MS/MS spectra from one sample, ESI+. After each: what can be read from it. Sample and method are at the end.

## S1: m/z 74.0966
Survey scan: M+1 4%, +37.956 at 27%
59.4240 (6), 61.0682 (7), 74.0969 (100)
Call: Tentative composition C4H12N+. A better scan would help confirm this. RT = 4.6 min CE 35.

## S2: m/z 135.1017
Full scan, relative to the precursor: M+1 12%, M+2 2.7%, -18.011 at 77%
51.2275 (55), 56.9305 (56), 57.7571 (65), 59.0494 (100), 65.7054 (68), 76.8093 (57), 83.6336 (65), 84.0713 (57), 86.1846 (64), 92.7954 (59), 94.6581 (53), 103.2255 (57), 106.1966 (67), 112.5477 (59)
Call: Ion C6H15O3+, likely [M+H]+ of C6H14O3; structure open. Some main peaks are unassigned, so the spectrum may be mixed. RT = 4.6 min CE 35.

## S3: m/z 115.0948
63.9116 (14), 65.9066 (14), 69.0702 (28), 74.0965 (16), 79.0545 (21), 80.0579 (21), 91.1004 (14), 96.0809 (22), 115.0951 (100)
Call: [M+H]+ of C6H11NO; best candidate, uncertain: Caprolactam, OC1=NCCCCC1. The selected precursor is its M+1 isotope peak. Estimated probability 0.68. The spectrum may be mixed. RT = 4.6 min CE 35.

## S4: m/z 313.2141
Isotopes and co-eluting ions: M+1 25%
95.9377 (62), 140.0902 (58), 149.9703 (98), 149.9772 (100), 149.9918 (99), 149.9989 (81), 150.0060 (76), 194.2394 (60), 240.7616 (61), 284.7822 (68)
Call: Composition C16H34KO3+; not identified further. This ion alone may not settle the call. Some main peaks are unassigned, so the spectrum may be mixed. RT = 4.6 min CE 35.

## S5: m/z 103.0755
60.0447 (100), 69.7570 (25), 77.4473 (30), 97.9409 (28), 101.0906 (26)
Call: Composition C5H11O2+; not identified further. Possibly formed in the source. Some main peaks are unassigned, so the spectrum may be mixed. RT = 4.6 min CE 35.

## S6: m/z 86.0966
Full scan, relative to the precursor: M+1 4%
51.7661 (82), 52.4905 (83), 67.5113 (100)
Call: Composition C5H12N+; not identified further. Possibly formed in the source. Some main peaks are unassigned, so the spectrum may be mixed. RT = 4.7 min CE 35.

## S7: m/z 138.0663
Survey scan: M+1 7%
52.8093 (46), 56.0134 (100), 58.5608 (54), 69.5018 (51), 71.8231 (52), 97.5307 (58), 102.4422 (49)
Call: Composition C6H8N3O+; not identified further. A better scan would help confirm this. Some main peaks are unassigned, so the spectrum may be mixed. RT = 4.7 min CE 35.

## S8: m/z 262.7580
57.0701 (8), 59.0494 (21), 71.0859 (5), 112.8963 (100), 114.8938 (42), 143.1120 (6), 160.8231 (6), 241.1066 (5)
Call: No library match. No confident formula. The spectrum may be mixed. RT = 4.7 min CE 35.

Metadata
Organism or sample type: Vibrio cholerae
MS platform: Thermo Fusion Orbitrap
Study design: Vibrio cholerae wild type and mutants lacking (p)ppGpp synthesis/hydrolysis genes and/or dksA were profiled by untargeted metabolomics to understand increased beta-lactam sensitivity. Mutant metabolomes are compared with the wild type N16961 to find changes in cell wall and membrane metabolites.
Strain: N16961 background
Material: bacterial cells
Method: hilic pos
Run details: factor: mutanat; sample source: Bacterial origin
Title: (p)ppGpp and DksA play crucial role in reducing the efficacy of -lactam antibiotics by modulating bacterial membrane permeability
